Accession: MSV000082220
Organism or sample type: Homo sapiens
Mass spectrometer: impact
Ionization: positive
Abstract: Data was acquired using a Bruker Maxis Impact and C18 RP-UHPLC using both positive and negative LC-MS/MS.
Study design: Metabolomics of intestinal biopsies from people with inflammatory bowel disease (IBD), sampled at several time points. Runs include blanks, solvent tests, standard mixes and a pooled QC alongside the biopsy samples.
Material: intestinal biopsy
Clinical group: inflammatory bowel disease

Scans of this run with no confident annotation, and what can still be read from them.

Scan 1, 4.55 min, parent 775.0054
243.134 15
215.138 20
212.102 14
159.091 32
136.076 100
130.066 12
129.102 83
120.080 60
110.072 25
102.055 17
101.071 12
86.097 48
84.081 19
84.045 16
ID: Low-mass fragments fit 102.055 C4H8NO2+, 101.071 C4H9N2O+, 86.097 C5H12N+, 84.081 C5H10N+, 84.045 C4H6NO+. Commonly read as 86.097 (leucine or isoleucine immonium), 84.081 (lysine or pipecolate immonium), 84.045 (glutamate or glutamine fragment), though other structures fit.

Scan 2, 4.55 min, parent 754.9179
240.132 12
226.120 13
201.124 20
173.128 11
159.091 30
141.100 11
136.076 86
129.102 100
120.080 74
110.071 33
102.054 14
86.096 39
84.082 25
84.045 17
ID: Low-mass fragments fit 102.054 C4H8NO2+, 86.096 C5H12N+. Commonly read as 86.096 (leucine or isoleucine immonium), though other structures fit.

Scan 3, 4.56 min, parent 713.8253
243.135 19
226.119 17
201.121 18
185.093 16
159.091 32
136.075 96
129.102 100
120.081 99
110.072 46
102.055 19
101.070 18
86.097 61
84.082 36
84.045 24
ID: Low-mass fragments fit 102.055 C4H8NO2+, 101.070 C4H9N2O+, 86.097 C5H12N+. Commonly read as 86.097 (leucine or isoleucine immonium), though other structures fit.

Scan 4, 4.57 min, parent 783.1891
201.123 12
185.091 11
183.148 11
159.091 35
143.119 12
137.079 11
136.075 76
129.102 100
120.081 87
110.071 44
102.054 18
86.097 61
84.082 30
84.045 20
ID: Low-mass fragments fit 102.054 C4H8NO2+, 86.097 C5H12N+, 84.082 C5H10N+, 84.045 C4H6NO+. Commonly read as 86.097 (leucine or isoleucine immonium), 84.082 (lysine or pipecolate immonium), 84.045 (glutamate or glutamine fragment), though other structures fit.

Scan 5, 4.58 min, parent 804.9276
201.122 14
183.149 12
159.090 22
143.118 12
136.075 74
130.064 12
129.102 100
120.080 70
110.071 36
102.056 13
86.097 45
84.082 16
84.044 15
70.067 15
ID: Low-mass fragments fit 143.118 C7H15N2O+, 130.064 C9H8N+, 102.056 C4H8NO2+, 86.097 C5H12N+, 84.044 C4H6NO+. Commonly read as 86.097 (leucine or isoleucine immonium), though other structures fit.

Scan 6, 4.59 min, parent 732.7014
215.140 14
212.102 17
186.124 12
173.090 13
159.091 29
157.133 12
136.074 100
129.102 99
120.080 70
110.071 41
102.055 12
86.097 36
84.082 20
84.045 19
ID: Low-mass fragments fit 102.055 C4H8NO2+, 84.045 C4H6NO+. Commonly read as 84.045 (glutamate or glutamine fragment), though other structures fit.

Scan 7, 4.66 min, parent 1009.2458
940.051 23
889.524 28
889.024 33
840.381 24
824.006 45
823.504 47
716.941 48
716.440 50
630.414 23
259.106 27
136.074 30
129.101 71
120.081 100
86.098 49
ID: No annotation.

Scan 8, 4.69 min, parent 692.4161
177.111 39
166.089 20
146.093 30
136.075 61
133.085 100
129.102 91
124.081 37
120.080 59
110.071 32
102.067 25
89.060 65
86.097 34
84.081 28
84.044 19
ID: Low-mass fragments fit 89.060 C4H9O2+, 84.081 C5H10N+, 84.044 C4H6NO+. Commonly read as 89.060 (polyethylene glycol unit), 84.081 (lysine or pipecolate immonium), 84.044 (glutamate or glutamine fragment), though other structures fit.

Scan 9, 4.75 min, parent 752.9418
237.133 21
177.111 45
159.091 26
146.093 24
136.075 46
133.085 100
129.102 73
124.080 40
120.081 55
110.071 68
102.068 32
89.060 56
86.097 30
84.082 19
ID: Low-mass fragments fit 89.060 C4H9O2+, 86.097 C5H12N+. Commonly read as 89.060 (polyethylene glycol unit), 86.097 (leucine or isoleucine immonium), though other structures fit.

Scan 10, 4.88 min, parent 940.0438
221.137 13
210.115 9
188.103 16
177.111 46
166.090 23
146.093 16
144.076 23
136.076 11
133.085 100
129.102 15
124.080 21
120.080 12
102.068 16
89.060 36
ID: Low-mass fragments fit 144.076 C5H10N3O2+, 89.060 C4H9O2+. Commonly read as 89.060 (polyethylene glycol unit), though other structures fit.

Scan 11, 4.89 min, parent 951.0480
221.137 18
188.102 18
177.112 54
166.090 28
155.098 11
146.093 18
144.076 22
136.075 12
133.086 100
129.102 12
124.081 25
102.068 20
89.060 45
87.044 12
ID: Low-mass fragments fit 144.076 C5H10N3O2+, 89.060 C4H9O2+, 87.044 C4H7O2+. Commonly read as 89.060 (polyethylene glycol unit), though other structures fit.

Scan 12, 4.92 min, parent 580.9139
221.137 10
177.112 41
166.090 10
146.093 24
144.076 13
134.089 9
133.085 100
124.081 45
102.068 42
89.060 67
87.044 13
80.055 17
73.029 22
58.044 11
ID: Low-mass fragments fit 89.060 C4H9O2+, 87.044 C4H7O2+. Commonly read as 89.060 (polyethylene glycol unit), though other structures fit.

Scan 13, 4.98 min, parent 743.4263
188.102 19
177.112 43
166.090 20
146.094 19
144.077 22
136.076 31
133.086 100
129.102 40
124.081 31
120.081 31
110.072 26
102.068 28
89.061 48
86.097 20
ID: Low-mass fragments fit 133.086 C6H13O3+, 89.061 C4H9O2+, 86.097 C5H12N+. Commonly read as 133.086 (polyethylene glycol unit), 89.061 (polyethylene glycol unit), 86.097 (leucine or isoleucine immonium), though other structures fit.

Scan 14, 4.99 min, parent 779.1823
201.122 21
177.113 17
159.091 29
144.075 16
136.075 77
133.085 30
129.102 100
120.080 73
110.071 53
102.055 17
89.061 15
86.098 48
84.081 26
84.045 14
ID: Low-mass fragments fit 144.075 C5H10N3O2+, 102.055 C4H8NO2+, 84.081 C5H10N+, 84.045 C4H6NO+. Commonly read as 84.081 (lysine or pipecolate immonium), though other structures fit.

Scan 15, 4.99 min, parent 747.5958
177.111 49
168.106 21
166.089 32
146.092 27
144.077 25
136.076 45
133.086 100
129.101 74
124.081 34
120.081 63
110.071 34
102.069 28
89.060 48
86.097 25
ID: Low-mass fragments fit 133.086 C6H13O3+, 89.060 C4H9O2+, 86.097 C5H12N+. Commonly read as 133.086 (polyethylene glycol unit), 89.060 (polyethylene glycol unit), 86.097 (leucine or isoleucine immonium), though other structures fit.

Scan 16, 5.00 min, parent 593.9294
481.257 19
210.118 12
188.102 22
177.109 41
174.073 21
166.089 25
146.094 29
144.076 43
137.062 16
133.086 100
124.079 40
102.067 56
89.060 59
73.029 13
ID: Low-mass fragments fit 144.076 C5H10N3O2+, 133.086 C6H13O3+, 89.060 C4H9O2+. Commonly read as 133.086 (polyethylene glycol unit), 89.060 (polyethylene glycol unit), though other structures fit.

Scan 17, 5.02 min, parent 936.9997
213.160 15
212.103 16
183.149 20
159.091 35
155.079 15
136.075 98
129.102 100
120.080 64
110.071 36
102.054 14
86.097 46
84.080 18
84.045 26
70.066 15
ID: Low-mass fragments fit 102.054 C4H8NO2+, 86.097 C5H12N+, 84.080 C5H10N+, 84.045 C4H6NO+. Commonly read as 86.097 (leucine or isoleucine immonium), 84.080 (lysine or pipecolate immonium), 84.045 (glutamate or glutamine fragment), though other structures fit.

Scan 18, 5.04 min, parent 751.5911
201.123 16
185.164 15 C10H21N2O+
159.090 44
136.076 69
133.085 18
130.065 21 C9H8N+
129.102 100
120.080 94
110.071 68
102.055 18 C4H8NO2+
89.060 17
86.097 66 C5H12N+
84.082 20
84.045 25 C4H6NO+
ID: Ion formula probably C40H84N2O8P+.

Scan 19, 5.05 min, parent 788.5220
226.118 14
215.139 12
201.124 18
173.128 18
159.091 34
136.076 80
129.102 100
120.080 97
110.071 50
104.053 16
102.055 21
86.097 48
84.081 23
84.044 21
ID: Low-mass fragments fit 102.055 C4H8NO2+, 86.097 C5H12N+, 84.081 C5H10N+, 84.044 C4H6NO+. Commonly read as 86.097 (leucine or isoleucine immonium), 84.081 (lysine or pipecolate immonium), 84.044 (glutamate or glutamine fragment), though other structures fit.

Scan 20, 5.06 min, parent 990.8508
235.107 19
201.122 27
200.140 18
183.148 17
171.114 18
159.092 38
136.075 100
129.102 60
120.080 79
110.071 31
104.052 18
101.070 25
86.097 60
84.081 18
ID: Low-mass fragments fit 101.070 C4H9N2O+, 86.097 C5H12N+, 84.081 C5H10N+. Commonly read as 86.097 (leucine or isoleucine immonium), 84.081 (lysine or pipecolate immonium), though other structures fit.

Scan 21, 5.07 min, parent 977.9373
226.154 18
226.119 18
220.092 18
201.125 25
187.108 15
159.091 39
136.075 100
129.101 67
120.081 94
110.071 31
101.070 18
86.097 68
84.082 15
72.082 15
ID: Low-mass fragments fit 101.070 C4H9N2O+, 86.097 C5H12N+, 72.082 C4H10N+. Commonly read as 86.097 (leucine or isoleucine immonium), though other structures fit.

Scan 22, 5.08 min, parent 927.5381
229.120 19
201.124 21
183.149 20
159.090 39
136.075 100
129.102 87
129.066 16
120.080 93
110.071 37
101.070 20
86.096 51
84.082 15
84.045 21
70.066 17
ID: Low-mass fragments fit 101.070 C4H9N2O+, 86.096 C5H12N+. Commonly read as 86.096 (leucine or isoleucine immonium), though other structures fit.

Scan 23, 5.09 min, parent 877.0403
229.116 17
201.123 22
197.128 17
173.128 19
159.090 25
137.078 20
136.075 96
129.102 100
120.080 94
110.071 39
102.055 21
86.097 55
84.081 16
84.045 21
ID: Low-mass fragments fit 102.055 C4H8NO2+, 86.097 C5H12N+, 84.081 C5H10N+, 84.045 C4H6NO+. Commonly read as 86.097 (leucine or isoleucine immonium), 84.081 (lysine or pipecolate immonium), 84.045 (glutamate or glutamine fragment), though other structures fit.

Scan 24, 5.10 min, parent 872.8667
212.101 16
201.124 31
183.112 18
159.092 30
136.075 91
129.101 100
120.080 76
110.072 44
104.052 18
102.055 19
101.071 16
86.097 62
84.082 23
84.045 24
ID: Low-mass fragments fit 102.055 C4H8NO2+, 101.071 C4H9N2O+, 86.097 C5H12N+, 84.045 C4H6NO+. Commonly read as 86.097 (leucine or isoleucine immonium), 84.045 (glutamate or glutamine fragment), though other structures fit.

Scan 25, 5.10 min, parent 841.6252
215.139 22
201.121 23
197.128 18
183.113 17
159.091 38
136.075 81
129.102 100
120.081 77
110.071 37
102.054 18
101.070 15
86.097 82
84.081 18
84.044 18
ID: Low-mass fragments fit 102.054 C4H8NO2+, 101.070 C4H9N2O+, 84.081 C5H10N+, 84.044 C4H6NO+. Commonly read as 84.081 (lysine or pipecolate immonium), 84.044 (glutamate or glutamine fragment), though other structures fit.

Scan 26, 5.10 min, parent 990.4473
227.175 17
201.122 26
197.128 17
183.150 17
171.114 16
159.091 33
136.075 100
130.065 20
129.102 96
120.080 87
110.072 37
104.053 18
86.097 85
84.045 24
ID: Low-mass fragments fit 130.065 C9H8N+, 86.097 C5H12N+, 84.045 C4H6NO+. Commonly read as 130.065 (indole methylene), 86.097 (leucine or isoleucine immonium), 84.045 (glutamate or glutamine fragment), though other structures fit.

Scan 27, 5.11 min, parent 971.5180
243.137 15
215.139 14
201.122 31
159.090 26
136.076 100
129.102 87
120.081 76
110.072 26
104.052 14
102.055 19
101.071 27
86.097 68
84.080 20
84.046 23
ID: Low-mass fragments fit 102.055 C4H8NO2+, 101.071 C4H9N2O+, 86.097 C5H12N+, 84.080 C5H10N+. Commonly read as 86.097 (leucine or isoleucine immonium), 84.080 (lysine or pipecolate immonium), though other structures fit.

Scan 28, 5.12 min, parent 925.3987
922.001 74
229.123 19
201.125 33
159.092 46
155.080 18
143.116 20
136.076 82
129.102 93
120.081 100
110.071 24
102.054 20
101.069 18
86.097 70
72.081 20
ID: Low-mass fragments fit 102.054 C4H8NO2+, 86.097 C5H12N+, 72.081 C4H10N+. Commonly read as 86.097 (leucine or isoleucine immonium), though other structures fit.

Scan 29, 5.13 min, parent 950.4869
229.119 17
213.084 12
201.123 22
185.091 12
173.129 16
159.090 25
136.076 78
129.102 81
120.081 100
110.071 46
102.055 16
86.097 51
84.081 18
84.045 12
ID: Low-mass fragments fit 102.055 C4H8NO2+, 86.097 C5H12N+, 84.081 C5H10N+, 84.045 C4H6NO+. Commonly read as 86.097 (leucine or isoleucine immonium), 84.081 (lysine or pipecolate immonium), though other structures fit.
